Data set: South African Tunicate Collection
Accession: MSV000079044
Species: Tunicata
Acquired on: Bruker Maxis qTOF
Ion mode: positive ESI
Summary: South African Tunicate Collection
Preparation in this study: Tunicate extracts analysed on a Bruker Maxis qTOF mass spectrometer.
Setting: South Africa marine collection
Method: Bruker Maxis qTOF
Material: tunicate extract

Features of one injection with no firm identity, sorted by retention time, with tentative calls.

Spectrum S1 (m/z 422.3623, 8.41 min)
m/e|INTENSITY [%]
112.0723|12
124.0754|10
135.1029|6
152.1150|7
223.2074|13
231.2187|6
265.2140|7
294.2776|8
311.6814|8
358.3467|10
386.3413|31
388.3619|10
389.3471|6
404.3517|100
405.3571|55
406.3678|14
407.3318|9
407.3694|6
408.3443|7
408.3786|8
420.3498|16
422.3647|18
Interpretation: Likely formula C26H47NO3 ([M+H]+, ion C26H48NO3+). (p = 0.83).
Assigned peaks: 124.0754 = C7H10NO+ | 135.1029 = C6H15O3+ | 223.2074 = C15H27O+ | 294.2776 = C19H36NO+ | 358.3467 = C25H44N+ loss of CH2O2 + H2O | 386.3413 = C26H44NO+ loss of 2 H2O | 404.3517 = C26H46NO2+ loss of H2O | 422.3647 = C26H48NO3+ (precursor)

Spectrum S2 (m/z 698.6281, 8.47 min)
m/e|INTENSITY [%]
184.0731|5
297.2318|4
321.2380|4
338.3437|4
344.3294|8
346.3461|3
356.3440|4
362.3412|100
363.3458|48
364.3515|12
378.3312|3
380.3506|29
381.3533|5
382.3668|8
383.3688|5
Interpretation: Best ion formula, uncertain: C42H84NO6+. (p = 0.69).
Assigned peaks: 362.3412 = C24H44NO+ | 380.3506 = C24H46NO2+ | 382.3668 = C24H48NO2+ | 383.3688 = C28H47+

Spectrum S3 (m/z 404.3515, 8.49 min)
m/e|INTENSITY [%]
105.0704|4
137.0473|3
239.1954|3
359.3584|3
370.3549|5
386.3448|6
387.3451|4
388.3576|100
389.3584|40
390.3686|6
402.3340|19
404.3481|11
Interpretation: Best ion formula, uncertain: C26H46NO2+. Another ion of the same compound would help confirm this.
